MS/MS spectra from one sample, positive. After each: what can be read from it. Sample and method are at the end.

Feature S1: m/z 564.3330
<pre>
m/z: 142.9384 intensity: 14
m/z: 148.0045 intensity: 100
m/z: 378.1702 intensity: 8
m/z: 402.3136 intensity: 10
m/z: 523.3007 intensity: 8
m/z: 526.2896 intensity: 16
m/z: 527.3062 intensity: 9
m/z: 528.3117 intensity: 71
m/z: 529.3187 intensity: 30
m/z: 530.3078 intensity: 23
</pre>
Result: C29H51NNaO6S+; most likely C29H51NO6S as [M+Na]+. No structure assigned. This scan alone may not settle the call. RT = 5.3 min.
Fragment ions: 378.1702 C18H29NNaO4S+; 148.0045 C2H7NNaO3S+
Ranked candidates for C29H51NO6S [M+Na]+: 0.29 3alpha,7alpha-dihydroxy-5beta-cholestan-26-oyl taurine, CC(CCCC(C)C1CCC2C3C(O)CC4CC(O)CCC4(C)C3CCC12C)C(=O)NCCS(=O)(=O)O; 0.03 CC(CCCCCC(=O)NCCS(=O)(=O)O)C1CCC2C3CCC4CC(O)CCC4(C)C3CC(O)C12C (in silico); 0.68 other

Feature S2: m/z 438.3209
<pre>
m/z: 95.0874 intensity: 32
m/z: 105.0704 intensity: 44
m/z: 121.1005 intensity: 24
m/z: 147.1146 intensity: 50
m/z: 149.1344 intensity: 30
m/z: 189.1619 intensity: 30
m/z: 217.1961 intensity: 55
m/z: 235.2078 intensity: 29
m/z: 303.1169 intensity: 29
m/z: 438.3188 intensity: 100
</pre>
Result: Best ion formula, uncertain: C25H44NO5+. RT = 5.3 min

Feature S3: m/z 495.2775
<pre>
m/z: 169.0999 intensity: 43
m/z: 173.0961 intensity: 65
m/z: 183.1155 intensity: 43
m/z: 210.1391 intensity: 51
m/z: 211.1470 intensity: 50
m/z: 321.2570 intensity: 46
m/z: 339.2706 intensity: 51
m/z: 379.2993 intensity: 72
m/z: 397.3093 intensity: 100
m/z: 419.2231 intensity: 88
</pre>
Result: No confident match or formula. RT = 5.4 min

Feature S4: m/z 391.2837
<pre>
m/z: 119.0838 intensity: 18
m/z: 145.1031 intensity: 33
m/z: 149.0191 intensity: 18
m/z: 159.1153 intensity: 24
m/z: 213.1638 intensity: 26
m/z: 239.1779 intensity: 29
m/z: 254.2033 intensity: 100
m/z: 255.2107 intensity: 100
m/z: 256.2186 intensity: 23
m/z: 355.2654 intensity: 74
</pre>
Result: Ion formula C24H39O4+; adduct and structure open. This scan alone may not settle the call. RT = 5.4 min

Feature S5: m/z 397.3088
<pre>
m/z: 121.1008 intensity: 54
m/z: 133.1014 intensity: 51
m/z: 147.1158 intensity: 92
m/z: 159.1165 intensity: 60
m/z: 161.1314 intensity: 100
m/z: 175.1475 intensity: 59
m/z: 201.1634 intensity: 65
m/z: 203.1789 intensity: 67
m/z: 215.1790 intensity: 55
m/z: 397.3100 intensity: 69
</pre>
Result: Low-mass fragments fit 161.1314 C12H17+, 159.1165 C12H15+, 133.1014 C10H13+, 121.1008 C9H13+. RT = 5.4 min

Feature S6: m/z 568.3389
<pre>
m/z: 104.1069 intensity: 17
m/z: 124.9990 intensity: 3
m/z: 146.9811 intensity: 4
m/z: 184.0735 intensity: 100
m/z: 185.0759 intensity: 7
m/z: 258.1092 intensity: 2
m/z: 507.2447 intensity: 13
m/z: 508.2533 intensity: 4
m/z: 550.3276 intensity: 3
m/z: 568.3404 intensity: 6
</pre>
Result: Probably LPC 22:6, C30H50NO7P, as [M+H]+. RT = 5.7 min.
Fragment ions: 568.3404 precursor; 184.0735 C5H15NO4P+; 104.1069 C5H14NO+

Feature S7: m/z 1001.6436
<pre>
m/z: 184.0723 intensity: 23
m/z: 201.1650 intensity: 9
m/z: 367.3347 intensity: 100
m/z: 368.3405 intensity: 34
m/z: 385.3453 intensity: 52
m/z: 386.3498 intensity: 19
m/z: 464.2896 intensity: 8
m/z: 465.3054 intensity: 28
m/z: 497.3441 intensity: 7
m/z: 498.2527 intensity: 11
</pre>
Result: Best ion formula, uncertain: C54H97O12S2+. RT = 5.8 min.
Fragment ions: 385.3453 C27H45O+; 367.3347 C27H43+; 184.0723 C9H12O4+•

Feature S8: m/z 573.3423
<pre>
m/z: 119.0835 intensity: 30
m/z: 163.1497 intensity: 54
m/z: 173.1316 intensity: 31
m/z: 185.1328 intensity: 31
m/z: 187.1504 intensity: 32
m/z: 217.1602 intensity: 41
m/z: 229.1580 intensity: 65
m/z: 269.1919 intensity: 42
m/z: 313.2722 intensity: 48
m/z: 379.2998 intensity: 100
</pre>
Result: Best ion formula, uncertain: C33H49O8+. RT = 5.8 min

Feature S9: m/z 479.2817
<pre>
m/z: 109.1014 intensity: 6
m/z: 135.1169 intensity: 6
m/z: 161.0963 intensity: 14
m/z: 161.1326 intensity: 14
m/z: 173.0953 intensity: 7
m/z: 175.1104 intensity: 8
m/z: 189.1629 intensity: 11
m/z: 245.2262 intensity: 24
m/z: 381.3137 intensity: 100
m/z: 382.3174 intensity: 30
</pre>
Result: Low-mass fragments fit 161.1326 C12H17+, 135.1169 C10H15+, 109.1014 C8H13+. RT = 6.1 min

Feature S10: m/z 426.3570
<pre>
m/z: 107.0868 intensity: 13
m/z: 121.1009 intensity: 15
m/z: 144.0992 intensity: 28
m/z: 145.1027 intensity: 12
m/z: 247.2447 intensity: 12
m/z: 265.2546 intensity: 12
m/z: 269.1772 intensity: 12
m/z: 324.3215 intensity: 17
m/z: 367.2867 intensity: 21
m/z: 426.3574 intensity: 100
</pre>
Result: Best ion formula, uncertain: C25H48NO4+. RT = 6.2 min

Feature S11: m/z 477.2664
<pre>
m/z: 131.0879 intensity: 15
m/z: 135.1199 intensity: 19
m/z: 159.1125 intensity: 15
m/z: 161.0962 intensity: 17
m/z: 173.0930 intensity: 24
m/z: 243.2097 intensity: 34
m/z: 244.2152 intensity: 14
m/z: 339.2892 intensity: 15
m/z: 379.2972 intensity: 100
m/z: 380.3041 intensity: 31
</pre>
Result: Best ion formula, uncertain: C27H41O5S+. RT = 6.2 min

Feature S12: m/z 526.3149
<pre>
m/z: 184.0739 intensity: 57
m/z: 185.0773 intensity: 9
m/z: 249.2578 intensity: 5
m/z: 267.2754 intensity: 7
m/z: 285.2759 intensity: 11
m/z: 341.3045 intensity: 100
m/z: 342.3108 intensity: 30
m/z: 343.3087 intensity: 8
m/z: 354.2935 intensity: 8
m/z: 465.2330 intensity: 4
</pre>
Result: A weak lead: LPS 18:0, C24H48NO9P, [M+H]+. RT = 6.2 min.
Fragment ions: 341.3045 C21H41O3+; 249.2578 C18H33+; 184.0739 C5H15NO4P+

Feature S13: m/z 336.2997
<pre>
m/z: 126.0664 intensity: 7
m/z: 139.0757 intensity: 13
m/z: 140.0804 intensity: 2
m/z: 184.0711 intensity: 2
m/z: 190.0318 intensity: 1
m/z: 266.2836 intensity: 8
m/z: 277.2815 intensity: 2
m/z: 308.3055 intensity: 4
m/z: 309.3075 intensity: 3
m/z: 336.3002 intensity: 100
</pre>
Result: Mass differences fit CO to 308.3055. RT = 6.3 min

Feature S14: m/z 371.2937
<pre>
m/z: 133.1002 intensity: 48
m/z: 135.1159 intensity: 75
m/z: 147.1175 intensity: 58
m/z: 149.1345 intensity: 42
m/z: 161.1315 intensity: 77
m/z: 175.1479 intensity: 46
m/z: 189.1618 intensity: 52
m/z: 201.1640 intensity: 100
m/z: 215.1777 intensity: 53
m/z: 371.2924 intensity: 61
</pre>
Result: [M+H-2H2O]+ of C25H42O4; probably Methyl Deoxycholate, COC(=O)CCC(C)C1CCC2C3CCC4CC(O)CCC4(C)C3CC(O)C12C or a near isomer. RT = 6.3 min.
Fragment ions: 371.2924 precursor; 201.1640 C15H21+; 175.1479 C13H19+; 161.1315 C12H17+; 147.1175 C11H15+; 135.1159 C10H15+; 133.1002 C10H13+
Ranked candidates: 0.46 Methyl Deoxycholate, COC(=O)CCC(C)C1CCC2C3CCC4CC(O)CCC4(C)C3CC(O)C12C as [M+H-2H2O]+; 0.06 COC(=O)CCC(C)C1CCC2C3C(O)CC4CC(O)CCC4(C)C3CCC12C as [M+H-2H2O]+; 0.05 COC(=O)CCC(C)C1CCC2C3CCC4C=CCCC4(C)C3CC(O)C12C as [M+H-H2O]+; 0.05 COC(=O)CCC(C)C1CCC2C3CCC4CC(O)CCC4(C)C3C(O)CC12C as [M+H-2H2O]+; 0.03 CC(CCC(=O)O)C1(C)CCC2C3C(O)CC4CC(O)CCC4(C)C3CCC21C as [M+H-2H2O]+; 0.35 other

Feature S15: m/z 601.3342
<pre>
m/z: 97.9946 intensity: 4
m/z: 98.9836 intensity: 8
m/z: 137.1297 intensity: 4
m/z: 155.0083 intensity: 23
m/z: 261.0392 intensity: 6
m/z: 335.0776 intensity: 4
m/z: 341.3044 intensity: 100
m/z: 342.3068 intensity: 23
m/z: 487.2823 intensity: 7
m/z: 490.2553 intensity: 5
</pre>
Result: Best ion formula, uncertain: C27H54O12P+. The call may need more than this one scan. RT = 6.4 min.
Fragment ions: 487.2823 C25H44O7P+; 341.3044 C21H41O3+; 261.0392 C13H9O6+; 98.9836 H4O4P+

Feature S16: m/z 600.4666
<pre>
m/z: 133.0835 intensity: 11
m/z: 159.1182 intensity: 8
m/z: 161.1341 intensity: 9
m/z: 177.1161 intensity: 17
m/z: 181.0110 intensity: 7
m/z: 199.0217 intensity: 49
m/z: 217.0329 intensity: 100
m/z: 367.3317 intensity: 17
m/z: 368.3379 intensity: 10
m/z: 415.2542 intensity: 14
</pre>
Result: Ion formula C30H66NO10+; adduct and structure open. This scan alone may not settle the call. RT = 6.5 min

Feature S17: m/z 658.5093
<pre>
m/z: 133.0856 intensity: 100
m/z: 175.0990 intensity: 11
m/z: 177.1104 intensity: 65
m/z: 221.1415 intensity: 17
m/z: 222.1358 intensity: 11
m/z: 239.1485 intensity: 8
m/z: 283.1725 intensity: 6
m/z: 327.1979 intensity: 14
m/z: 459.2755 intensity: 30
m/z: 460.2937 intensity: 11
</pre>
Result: C33H72NO11+; most likely C33H68O11 as [M+NH4]+. No structure assigned. RT = 6.7 min

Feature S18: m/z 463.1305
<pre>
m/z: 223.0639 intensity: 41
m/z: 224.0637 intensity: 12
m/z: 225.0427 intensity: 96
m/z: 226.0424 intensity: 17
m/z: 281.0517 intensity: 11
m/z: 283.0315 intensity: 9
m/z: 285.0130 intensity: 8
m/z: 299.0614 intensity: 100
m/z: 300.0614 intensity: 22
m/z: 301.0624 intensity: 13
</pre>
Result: Unknown. RT = 7.0 min

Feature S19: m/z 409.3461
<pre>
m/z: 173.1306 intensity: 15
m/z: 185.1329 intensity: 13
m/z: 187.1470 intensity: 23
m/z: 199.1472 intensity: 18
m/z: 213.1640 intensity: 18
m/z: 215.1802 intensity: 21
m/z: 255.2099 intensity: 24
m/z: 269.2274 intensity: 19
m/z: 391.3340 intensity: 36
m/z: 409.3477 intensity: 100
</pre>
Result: Ranked ion formulas (unconfirmed): C29H45O+, score 0.92. If C29H45O+: assigned ions: 391.3340 C29H43+, 255.2099 C19H27+, 213.1640 C16H21+, 199.1472 C15H19+, 187.1470 C14H19+, 185.1329 C14H17+. RT = 7.4 min

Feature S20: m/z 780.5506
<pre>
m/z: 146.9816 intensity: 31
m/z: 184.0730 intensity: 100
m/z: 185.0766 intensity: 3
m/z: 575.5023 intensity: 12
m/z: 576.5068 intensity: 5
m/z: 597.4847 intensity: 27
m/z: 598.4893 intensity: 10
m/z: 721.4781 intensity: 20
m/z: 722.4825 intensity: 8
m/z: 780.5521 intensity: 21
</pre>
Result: Best ion formula, uncertain: C42H80NNaO8P+. RT = 7.4 min.
Fragment ions: 780.5521 precursor; 721.4781 C39H71NaO8P+; 146.9816 C2H5NaO4P+

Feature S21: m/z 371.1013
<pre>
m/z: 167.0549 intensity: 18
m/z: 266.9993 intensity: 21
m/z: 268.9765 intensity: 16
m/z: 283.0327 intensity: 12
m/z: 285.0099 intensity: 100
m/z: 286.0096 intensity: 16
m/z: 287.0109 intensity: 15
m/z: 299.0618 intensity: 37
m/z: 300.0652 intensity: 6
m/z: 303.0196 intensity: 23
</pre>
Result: Likely siloxane background ion. RT = 7.6 min

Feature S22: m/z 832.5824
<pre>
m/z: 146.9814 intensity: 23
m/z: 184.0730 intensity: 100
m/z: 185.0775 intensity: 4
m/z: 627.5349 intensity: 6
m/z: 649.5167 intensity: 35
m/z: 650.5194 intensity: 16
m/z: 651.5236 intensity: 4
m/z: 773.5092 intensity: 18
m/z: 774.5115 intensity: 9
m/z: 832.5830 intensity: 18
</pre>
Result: Best ion formula, uncertain: C46H84NNaO8P+. RT = 8.0 min.
Fragment ions: 832.5830 precursor; 773.5092 C43H75NaO8P+; 627.5349 C41H71O4+; 146.9814 C2H5NaO4P+

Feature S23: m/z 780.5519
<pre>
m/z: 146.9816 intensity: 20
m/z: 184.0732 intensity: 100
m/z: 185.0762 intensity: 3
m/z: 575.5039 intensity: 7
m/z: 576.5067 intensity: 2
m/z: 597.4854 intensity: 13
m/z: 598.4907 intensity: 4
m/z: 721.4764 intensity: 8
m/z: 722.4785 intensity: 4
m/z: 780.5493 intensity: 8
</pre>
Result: Best ion formula, uncertain: C42H80NNaO8P+. RT = 8.0 min.
Fragment ions: 780.5493 precursor; 721.4764 C39H71NaO8P+; 575.5039 C37H67O4+; 146.9816 C2H5NaO4P+

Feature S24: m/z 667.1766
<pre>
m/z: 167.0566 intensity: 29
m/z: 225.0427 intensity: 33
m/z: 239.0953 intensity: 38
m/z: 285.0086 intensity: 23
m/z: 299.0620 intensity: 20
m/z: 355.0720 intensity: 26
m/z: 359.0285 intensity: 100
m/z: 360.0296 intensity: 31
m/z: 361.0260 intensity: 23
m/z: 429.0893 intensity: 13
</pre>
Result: Likely siloxane background ion. RT = 8.5 min

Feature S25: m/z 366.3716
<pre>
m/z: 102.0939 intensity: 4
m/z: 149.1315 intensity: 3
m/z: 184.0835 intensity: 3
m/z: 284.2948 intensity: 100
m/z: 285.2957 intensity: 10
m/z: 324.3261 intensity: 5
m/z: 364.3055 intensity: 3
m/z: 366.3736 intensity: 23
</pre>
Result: [M+H]+ of C24H47NO; probably N-cyclohexyloctadecanamide, CCCCCCCCCCCCCCCCCC(=O)NC1CCCCC1 or a near isomer. RT = 8.6 min.
Fragment ions: 366.3736 precursor; 324.3261 C21H42NO+; 284.2948 C18H38NO+
Ranked candidates for C24H47NO [M+H]+: 0.77 N-cyclohexyloctadecanamide, CCCCCCCCCCCCCCCCCC(=O)NC1CCCCC1; 0.23 other

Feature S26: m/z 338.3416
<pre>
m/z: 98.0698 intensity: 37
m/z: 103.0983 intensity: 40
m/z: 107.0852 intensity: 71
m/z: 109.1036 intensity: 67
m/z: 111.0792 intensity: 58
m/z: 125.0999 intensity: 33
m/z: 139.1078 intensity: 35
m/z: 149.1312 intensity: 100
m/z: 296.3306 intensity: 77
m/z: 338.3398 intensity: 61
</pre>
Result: Ion formula C22H44NO+; adduct and structure open. RT = 8.8 min

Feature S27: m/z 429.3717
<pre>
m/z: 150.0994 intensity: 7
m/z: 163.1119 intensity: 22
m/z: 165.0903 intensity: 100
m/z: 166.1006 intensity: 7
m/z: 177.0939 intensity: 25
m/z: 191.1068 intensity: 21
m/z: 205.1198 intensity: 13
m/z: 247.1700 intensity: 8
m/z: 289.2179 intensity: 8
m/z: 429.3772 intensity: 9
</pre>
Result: Ion formula C29H49O2+; adduct and structure open. This scan alone may not settle the call. RT = 8.8 min.
Fragment ions: 247.1700 C16H23O2+; 191.1068 C12H15O2+; 165.0903 C10H13O2+; 163.1119 C11H15O+

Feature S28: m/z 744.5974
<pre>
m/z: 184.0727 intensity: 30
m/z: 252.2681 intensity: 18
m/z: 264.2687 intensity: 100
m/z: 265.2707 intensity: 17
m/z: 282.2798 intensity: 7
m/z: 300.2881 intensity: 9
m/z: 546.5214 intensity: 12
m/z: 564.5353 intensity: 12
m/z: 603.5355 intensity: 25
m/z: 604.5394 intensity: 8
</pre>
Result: A weak lead: HexCer 36:1;O3, C42H81NO9, [M+H]+. This scan alone may not settle the call. RT = 8.8 min.
Fragment ions: 603.5355 C39H71O4+; 564.5353 C36H70NO3+; 546.5214 C36H68NO2+; 300.2881 C18H38NO2+; 282.2798 C18H36NO+; 264.2687 C18H34N+; 252.2681 C17H34N+; 184.0727 C9H12O4+•

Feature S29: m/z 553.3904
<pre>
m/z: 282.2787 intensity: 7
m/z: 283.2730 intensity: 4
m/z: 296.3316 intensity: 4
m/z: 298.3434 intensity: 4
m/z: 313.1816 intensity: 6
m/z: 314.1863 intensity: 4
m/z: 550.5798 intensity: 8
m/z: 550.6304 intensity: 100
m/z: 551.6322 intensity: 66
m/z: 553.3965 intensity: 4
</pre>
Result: Best ion formula, uncertain: C30H58NaO5S+. This scan alone may not settle the call. Some main peaks are unassigned, so the spectrum may be mixed. RT = 8.9 min

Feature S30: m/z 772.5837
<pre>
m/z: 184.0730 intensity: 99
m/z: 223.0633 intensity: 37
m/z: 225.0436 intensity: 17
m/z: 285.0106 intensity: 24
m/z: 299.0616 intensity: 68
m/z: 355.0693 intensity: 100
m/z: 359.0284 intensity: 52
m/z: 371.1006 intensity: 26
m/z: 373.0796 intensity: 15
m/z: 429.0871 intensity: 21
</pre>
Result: Best ion formula, uncertain: C43H83NO8P+. RT = 8.9 min

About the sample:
Source given for the study: Chordata
Acquired on: maXis
This injection: health: no disease reported; material: feces (bile acid extract); animal group: birds; method: C18 reverse phase, ESI positive, maXis Impact HD; extract: methanol (100%)
Dataset: TEST Bile Acids
